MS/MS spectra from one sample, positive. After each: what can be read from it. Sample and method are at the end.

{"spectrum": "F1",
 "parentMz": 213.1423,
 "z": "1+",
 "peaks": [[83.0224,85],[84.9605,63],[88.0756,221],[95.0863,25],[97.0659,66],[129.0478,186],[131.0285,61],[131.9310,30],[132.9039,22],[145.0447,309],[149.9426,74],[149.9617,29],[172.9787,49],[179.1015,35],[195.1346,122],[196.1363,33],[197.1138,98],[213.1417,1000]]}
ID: Formula: undetermined. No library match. RT 2.8 min.

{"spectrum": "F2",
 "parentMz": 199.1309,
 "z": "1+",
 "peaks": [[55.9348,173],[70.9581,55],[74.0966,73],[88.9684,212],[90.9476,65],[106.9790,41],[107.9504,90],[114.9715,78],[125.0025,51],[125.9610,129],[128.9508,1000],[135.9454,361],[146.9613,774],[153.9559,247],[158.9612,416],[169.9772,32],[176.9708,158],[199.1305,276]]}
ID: Tentative composition C9H20NaO3+. Another ion of the same compound would help confirm this. Some main peaks are unassigned, so the spectrum may be mixed. RT 2.8 min.

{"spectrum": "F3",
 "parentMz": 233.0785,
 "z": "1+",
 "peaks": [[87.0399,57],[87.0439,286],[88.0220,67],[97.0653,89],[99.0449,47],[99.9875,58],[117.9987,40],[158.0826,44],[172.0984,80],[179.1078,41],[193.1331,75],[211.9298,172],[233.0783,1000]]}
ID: Composition C11H14NaO4+; not identified further. Another ion of the same compound would help confirm this. RT 2.8 min.

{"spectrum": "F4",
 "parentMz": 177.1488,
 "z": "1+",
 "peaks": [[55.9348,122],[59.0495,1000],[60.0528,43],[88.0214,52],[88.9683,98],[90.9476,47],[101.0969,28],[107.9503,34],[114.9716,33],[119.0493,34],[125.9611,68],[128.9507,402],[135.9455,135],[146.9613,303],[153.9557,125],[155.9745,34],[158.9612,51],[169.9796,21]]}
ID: Tentative composition C9H21O3+. Some main peaks are unassigned, so the spectrum may be mixed. RT 2.8 min.

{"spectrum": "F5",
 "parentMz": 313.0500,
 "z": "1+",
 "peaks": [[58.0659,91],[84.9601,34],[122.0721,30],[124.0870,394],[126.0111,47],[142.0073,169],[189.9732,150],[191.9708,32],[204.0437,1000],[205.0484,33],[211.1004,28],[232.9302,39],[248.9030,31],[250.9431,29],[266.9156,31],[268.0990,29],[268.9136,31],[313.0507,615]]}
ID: Tentatively Cc1cc(C)nc(NS(=O)(=O)c2ccc(N)c(Cl)c2)n1 (C12H13ClN4O2S, [M+H]+). Class: Benzene and substituted derivatives. Estimated probability 0.53. RT 2.8 min.
Structure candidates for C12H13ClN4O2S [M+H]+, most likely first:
- Cc1cc(C)nc(NS(=O)(=O)c2ccc(N)c(Cl)c2)n1: 0.53
- Cc1cc(C)nc(NS(=O)(=O)c2ccc(N)cc2Cl)n1: 0.16
- Cc1cc(C)nc(NS(=O)(=O)c2ccc(NCl)cc2)n1: 0.04
- none of these: 0.27
Annotated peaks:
- m/z 313.0507 precursor
- m/z 189.9732 C6H5ClNO2S+ (loss of C6H9N3)
- m/z 124.0870 C6H10N3+ (loss of C6H4ClNO2S)
- m/z 58.0659 C3H8N+

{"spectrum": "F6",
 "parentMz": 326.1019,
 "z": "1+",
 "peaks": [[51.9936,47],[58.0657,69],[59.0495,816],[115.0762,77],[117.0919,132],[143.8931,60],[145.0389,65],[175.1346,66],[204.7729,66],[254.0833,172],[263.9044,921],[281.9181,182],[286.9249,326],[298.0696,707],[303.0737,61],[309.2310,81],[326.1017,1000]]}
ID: Mass differences fit C2H4 to 298.0696. Formula: undetermined. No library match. RT 2.8 min.

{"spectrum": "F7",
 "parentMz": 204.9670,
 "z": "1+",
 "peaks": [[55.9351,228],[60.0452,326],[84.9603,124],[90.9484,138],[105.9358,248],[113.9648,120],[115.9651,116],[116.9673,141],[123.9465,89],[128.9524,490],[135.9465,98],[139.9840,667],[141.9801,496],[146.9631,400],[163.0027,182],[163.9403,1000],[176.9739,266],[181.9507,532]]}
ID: Likely inorganic or metal-containing ion. Estimated probability 0.80. RT 2.8 min.

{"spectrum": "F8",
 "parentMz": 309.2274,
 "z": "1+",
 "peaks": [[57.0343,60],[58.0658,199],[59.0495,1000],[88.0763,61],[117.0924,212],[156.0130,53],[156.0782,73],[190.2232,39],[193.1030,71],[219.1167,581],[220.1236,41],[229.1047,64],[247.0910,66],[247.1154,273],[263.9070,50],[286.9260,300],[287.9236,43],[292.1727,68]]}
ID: Composition C15H33O6+; not identified further. This scan alone may not settle the call. Some main peaks are unassigned, so the spectrum may be mixed. RT 2.9 min.

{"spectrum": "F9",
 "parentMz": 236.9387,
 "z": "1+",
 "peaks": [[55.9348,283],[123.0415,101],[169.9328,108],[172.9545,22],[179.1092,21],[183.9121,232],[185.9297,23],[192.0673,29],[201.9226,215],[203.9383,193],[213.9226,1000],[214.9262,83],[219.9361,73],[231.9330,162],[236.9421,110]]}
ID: Likely inorganic or metal-containing ion. Estimated probability 0.80. RT 2.9 min.

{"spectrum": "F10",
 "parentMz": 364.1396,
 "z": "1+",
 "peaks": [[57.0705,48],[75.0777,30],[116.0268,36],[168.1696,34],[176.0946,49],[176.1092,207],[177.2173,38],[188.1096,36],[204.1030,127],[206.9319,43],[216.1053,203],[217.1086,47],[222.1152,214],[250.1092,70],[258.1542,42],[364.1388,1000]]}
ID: Tentative composition C18H22NO7+. This scan alone may not settle the call. RT 2.9 min.

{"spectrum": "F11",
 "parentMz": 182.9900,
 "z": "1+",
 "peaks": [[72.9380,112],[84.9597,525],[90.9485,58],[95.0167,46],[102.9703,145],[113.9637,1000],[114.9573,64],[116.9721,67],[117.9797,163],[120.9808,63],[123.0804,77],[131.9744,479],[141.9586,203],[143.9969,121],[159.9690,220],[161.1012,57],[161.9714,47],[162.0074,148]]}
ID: Likely inorganic or metal-containing ion. Estimated probability 0.80. RT 2.9 min.

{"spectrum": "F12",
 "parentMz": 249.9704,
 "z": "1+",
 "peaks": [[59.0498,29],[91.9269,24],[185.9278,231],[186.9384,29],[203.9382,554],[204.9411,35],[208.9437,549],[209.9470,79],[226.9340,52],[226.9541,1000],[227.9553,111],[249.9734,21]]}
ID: Likely inorganic or metal-containing ion. Estimated probability 0.80. RT 2.9 min.

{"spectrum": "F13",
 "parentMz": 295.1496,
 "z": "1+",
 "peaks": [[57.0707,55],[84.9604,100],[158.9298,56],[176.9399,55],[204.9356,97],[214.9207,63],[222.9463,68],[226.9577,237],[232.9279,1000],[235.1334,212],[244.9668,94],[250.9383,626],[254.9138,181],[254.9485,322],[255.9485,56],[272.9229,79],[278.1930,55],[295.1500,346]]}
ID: Likely inorganic or metal-containing ion. Estimated probability 0.80. RT 2.9 min.

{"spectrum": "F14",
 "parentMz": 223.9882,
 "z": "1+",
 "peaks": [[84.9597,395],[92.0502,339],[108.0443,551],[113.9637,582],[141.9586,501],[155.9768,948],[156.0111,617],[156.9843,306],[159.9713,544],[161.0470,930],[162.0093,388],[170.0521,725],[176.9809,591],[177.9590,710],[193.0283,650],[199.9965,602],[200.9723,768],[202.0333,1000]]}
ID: Likely inorganic or metal-containing ion. This scan alone may not settle the call. Estimated probability 0.78. RT 2.9 min.

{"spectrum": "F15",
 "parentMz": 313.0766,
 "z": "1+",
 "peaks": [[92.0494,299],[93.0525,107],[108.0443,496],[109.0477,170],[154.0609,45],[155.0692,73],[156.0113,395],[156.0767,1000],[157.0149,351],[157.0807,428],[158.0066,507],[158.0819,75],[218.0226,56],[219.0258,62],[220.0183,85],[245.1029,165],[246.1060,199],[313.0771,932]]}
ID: Formula: undetermined. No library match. RT 3.0 min.

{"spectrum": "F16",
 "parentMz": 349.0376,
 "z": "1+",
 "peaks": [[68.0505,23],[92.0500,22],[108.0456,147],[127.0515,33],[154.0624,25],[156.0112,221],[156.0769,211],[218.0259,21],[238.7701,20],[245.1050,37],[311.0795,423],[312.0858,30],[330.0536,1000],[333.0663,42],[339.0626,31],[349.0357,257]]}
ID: Tentative composition C12H14KN4O4S+. Some main peaks are unassigned, so the spectrum may be mixed. RT 3.0 min.

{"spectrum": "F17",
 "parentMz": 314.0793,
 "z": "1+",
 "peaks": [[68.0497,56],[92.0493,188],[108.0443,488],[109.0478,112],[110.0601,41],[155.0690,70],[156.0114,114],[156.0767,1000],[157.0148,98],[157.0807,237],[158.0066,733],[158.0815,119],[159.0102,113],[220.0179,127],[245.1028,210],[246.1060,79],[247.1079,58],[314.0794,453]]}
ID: Formula candidates: C12H16N3O5S+ (score 0.45, explains 87%). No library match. RT 3.0 min.

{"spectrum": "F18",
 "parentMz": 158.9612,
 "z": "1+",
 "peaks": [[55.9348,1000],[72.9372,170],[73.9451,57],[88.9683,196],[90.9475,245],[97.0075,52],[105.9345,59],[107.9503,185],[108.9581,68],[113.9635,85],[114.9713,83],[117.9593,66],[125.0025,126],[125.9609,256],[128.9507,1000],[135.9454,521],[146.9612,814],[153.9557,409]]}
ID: Likely inorganic or metal-containing ion. Estimated probability 0.80. RT 3.0 min.

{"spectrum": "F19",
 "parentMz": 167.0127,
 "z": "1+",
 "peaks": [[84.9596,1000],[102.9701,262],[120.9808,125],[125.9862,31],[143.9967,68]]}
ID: Likely inorganic or metal-containing ion. Estimated probability 0.80. RT 3.1 min.

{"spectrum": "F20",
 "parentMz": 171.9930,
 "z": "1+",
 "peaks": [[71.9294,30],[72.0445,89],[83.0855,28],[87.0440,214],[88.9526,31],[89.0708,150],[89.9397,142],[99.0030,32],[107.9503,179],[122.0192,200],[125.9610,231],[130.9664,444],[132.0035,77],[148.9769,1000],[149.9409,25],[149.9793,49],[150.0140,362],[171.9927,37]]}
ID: Likely inorganic or metal-containing ion. Estimated probability 0.80. RT 3.1 min.

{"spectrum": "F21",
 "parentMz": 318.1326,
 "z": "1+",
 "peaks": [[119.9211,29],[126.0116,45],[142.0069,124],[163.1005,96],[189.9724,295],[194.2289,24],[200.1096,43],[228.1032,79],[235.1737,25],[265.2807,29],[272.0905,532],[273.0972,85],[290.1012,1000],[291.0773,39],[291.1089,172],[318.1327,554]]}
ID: Ion C17H20NO5+, likely [M+H]+ of C17H19NO5; structure open. Estimated probability 0.86. RT 3.1 min.
Annotated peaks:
- m/z 318.1327 precursor
- m/z 290.1012 C15H16NO5+ (loss of C2H4)
- m/z 272.0905 C15H14NO4+ (loss of C2H6O)
- m/z 228.1032 C14H14NO2+ (loss of C3H6O3)

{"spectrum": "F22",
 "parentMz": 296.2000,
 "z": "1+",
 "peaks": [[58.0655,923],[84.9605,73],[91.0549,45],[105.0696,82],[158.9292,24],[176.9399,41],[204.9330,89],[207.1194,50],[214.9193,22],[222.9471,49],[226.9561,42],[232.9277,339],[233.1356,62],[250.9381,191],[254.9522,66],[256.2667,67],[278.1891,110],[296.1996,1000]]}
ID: Mass differences fit H2O to 278.1891. Formula: undetermined. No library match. RT 3.1 min.

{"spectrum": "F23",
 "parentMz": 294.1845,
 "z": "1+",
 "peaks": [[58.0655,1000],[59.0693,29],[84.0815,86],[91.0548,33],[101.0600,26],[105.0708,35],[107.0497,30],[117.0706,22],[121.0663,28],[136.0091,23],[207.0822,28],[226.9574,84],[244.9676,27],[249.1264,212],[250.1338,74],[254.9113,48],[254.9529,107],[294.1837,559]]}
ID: Ion C20H24NO+, likely [M+H]+ of C20H23NO; structure open. Class: Dibenzocycloheptenes. Estimated probability 0.72. RT 3.1 min.
Annotated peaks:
- m/z 294.1837 precursor
- m/z 249.1264 C18H17O+ (loss of C2H7N)
- m/z 84.0815 C5H10N+
- m/z 58.0655 C3H8N+

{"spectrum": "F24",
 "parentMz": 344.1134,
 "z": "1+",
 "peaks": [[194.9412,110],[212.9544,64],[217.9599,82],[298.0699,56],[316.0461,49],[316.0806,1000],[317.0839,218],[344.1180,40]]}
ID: Mass differences fit C2H4 to 316.0806. Formula candidates: C18H18NO6+ (score 0.43, explains 41%). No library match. RT 3.1 min.

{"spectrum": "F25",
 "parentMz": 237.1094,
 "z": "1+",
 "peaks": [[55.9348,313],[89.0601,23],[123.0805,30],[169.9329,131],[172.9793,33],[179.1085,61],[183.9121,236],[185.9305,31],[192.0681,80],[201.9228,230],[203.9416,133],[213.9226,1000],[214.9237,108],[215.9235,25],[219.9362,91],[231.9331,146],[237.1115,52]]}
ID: Likely inorganic or metal-containing ion. Estimated probability 0.80. RT 3.1 min.

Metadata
MS platform: Q Exactive
Study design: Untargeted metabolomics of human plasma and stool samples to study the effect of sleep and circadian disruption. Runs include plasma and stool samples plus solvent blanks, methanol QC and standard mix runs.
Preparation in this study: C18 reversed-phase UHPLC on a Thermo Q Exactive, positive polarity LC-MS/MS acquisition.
Sample: method: C18 RP-UHPLC, positive mode, Q Exactive; run type: standard
Title: ONR HumanStudy
